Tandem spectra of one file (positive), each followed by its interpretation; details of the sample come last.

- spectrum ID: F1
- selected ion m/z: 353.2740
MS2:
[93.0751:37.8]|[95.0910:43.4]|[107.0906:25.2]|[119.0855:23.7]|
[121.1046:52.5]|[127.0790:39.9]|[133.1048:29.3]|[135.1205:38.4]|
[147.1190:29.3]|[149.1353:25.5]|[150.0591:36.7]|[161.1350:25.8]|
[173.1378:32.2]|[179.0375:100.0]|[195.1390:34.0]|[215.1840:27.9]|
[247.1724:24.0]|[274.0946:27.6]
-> Ion formula probably C21H37O4+. A better scan would help confirm this. Retention 385 s.

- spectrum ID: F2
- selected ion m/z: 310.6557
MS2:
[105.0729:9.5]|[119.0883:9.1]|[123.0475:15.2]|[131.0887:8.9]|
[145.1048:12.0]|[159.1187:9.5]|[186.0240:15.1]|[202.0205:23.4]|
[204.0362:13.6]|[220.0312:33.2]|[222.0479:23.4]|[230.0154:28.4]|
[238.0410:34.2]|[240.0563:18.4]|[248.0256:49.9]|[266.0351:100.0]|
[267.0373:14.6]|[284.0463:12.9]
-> No annotation. Retention 380 s.

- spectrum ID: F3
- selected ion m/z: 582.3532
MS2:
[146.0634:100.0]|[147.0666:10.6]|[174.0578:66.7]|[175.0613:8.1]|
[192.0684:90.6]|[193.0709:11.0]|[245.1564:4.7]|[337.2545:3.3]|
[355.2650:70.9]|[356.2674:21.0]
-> Ion formula probably C30H50N3O6S+. What was isolated is the M+2 isotope of that ion. Retention 378 s.

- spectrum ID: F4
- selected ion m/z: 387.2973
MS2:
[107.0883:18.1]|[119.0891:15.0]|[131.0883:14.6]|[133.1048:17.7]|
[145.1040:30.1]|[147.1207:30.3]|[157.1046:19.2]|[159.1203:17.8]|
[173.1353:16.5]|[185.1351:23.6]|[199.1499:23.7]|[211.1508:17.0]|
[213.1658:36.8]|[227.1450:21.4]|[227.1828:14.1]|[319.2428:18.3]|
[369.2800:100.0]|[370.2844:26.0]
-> No annotation. Retention 367 s.

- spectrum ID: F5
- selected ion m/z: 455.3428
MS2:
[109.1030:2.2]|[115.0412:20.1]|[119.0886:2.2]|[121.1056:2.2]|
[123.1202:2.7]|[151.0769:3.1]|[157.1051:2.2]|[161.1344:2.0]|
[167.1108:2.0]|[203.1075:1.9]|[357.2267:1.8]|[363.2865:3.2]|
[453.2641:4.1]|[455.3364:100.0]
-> No annotation. Retention 442 s.

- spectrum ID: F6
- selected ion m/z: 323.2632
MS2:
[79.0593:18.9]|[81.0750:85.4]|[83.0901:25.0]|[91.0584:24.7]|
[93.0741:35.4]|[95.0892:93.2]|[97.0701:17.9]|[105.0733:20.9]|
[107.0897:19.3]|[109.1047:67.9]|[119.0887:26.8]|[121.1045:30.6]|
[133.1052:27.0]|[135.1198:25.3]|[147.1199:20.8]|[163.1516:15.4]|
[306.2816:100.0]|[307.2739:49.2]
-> No confident match or formula. Retention 438 s.

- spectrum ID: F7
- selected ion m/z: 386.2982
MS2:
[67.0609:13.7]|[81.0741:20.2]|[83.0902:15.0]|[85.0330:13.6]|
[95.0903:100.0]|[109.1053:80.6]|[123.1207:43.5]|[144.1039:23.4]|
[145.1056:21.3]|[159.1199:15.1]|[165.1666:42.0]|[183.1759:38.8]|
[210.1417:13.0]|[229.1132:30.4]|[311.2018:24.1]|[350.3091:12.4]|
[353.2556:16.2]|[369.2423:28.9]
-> Unassigned. Retention 335 s.

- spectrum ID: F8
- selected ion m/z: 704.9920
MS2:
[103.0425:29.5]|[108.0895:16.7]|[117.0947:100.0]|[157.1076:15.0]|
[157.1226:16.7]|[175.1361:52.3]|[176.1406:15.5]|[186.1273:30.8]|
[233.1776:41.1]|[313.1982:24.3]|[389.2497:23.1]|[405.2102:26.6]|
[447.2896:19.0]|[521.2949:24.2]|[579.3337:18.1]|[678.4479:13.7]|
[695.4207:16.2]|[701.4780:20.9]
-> Unassigned. Retention 489 s.

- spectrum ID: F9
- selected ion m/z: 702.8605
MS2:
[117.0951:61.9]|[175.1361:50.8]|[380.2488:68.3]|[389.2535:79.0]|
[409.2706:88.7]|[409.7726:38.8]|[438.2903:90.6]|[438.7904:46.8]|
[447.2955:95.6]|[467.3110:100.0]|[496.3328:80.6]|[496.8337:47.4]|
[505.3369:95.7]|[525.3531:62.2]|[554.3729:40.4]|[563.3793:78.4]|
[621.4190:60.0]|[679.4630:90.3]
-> Likely salt cluster ion: C7H14O21P2Na9+. A better scan would help confirm this. Retention 683 s.

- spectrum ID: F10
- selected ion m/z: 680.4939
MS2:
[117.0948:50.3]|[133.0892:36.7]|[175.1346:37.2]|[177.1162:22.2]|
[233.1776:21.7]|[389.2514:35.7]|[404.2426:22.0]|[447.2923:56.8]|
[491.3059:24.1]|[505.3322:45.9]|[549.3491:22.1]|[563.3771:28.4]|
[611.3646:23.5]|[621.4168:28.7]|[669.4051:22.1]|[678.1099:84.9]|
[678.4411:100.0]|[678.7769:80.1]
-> Mass differences fit C3H9N to 621.4168. Retention 561 s.

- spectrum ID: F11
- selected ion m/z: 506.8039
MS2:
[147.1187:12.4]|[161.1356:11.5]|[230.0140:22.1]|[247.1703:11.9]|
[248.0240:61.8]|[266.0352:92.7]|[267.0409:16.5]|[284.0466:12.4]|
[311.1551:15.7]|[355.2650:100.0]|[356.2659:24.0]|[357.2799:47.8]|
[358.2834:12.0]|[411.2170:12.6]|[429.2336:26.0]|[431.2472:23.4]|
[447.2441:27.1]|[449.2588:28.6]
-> No annotation. Retention 379 s.

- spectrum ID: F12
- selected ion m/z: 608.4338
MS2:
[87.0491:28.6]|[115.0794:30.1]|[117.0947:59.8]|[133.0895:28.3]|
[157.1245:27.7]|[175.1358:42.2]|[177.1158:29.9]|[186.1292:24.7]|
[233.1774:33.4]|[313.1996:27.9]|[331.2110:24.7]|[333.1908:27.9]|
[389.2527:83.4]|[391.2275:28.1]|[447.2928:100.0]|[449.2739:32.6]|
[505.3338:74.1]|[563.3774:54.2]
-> Mass differences fit C2H7N to 563.3774. Retention 570 s.

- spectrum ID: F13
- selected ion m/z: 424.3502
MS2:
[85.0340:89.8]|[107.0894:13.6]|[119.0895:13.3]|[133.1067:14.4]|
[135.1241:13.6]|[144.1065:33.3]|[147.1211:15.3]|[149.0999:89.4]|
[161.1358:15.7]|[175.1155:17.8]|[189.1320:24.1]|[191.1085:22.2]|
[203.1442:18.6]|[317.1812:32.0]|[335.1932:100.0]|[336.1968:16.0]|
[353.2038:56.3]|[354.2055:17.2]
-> Unknown. Retention 404 s.

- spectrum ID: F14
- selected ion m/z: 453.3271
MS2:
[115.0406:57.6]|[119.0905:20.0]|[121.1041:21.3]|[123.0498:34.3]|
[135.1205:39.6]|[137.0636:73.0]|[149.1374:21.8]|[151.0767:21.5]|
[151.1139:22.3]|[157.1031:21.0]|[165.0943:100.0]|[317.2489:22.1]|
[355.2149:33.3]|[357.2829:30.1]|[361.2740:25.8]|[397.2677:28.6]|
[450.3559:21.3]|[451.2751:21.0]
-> Mass differences fit C4H8 to 397.2677. Retention 419 s.

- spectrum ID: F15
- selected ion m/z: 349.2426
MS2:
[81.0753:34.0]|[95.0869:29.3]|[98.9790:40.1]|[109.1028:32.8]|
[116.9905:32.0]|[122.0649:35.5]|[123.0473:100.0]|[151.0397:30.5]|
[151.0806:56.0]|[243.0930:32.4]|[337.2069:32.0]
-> Ion formula probably C21H33O4+. A better scan would help confirm this. Retention 416 s.

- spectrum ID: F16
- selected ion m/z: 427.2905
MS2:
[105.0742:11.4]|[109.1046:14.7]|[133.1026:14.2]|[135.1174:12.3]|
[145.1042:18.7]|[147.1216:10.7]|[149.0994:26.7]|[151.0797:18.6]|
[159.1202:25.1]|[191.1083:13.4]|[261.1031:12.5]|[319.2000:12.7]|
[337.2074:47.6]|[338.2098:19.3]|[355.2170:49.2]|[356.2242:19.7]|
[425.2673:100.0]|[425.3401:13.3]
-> Unknown. Retention 415 s.

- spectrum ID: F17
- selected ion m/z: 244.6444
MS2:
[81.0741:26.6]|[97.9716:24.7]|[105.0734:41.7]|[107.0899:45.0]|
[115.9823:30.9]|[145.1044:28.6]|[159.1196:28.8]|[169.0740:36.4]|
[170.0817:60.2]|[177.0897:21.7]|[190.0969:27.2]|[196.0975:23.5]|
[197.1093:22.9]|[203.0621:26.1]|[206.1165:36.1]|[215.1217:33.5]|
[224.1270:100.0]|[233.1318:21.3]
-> No annotation. Retention 333 s.

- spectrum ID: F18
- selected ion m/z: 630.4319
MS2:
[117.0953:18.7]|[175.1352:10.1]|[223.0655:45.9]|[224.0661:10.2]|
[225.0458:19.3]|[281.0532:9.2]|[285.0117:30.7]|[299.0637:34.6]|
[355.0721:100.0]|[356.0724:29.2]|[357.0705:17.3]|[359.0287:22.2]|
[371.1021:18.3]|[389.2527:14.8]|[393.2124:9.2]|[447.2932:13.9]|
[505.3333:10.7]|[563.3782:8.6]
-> Likely siloxane background ion. Retention 541 s.

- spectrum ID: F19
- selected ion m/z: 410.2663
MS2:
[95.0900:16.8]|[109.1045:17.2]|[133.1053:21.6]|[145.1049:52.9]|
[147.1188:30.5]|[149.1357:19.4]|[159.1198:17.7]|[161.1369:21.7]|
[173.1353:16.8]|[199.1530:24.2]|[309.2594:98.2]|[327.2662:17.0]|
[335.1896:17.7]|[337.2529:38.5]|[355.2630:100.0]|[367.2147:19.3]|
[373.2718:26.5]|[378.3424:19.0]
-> Not annotated. Retention 357 s.

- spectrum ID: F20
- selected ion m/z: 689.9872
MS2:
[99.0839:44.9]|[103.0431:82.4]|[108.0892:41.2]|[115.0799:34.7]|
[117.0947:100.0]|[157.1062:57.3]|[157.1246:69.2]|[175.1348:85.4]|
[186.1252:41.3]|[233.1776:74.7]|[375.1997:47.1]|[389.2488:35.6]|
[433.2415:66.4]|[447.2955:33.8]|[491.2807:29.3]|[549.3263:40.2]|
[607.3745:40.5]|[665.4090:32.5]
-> Not annotated. Retention 502 s.

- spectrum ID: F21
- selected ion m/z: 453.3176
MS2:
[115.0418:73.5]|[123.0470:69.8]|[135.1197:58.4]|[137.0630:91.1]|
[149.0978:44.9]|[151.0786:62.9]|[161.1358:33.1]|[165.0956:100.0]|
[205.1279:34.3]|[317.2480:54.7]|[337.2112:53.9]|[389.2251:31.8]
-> Ion formula probably C24H46NaO6+. A better scan would help confirm this. Retention 420 s.

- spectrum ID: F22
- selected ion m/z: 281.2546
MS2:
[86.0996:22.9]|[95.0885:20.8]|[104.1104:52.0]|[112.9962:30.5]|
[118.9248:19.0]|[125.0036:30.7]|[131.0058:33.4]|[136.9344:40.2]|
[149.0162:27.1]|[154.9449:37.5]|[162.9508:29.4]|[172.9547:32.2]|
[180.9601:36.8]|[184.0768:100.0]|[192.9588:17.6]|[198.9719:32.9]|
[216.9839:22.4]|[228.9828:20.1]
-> No annotation. Retention 387 s.

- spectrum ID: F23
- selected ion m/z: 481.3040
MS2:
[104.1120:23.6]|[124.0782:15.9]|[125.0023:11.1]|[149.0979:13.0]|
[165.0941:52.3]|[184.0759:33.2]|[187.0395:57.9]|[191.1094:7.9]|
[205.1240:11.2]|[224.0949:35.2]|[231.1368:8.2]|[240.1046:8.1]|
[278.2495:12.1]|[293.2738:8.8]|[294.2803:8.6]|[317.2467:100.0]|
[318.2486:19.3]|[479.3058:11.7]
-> Unassigned. Retention 420 s.

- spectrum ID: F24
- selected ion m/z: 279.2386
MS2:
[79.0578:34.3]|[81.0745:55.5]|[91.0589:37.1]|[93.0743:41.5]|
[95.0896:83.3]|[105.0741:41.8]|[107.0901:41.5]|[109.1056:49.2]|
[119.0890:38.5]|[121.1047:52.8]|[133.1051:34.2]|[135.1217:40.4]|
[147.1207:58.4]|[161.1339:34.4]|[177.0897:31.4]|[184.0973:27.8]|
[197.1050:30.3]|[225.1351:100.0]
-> No annotation. Retention 350 s.

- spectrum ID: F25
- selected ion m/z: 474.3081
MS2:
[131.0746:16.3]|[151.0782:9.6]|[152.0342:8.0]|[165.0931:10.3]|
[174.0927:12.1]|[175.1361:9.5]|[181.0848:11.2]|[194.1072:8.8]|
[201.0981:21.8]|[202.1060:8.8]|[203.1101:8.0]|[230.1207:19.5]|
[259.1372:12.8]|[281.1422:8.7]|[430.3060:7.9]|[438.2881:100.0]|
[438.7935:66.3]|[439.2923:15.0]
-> Mass differences fit 2 H2O to 438.2881. Retention 429 s.

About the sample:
Organism: Mus musculus
Instrument: impact
Study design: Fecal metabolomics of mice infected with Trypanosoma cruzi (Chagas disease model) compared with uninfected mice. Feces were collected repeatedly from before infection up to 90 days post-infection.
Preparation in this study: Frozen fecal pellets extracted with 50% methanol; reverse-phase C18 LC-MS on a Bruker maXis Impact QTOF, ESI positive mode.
Time: day 35 post-infection
Infection phase: post
Latitude and longitude as deposited: 32.84 N, 117.26 W
Extract: 50% methanol
Material: feces
Method: LC-MS C18 positive ESI, maXis Impact
Health: healthy
Treatment: uninfected control
Tags: Chagas, fecal, Trypanosoma cruzi
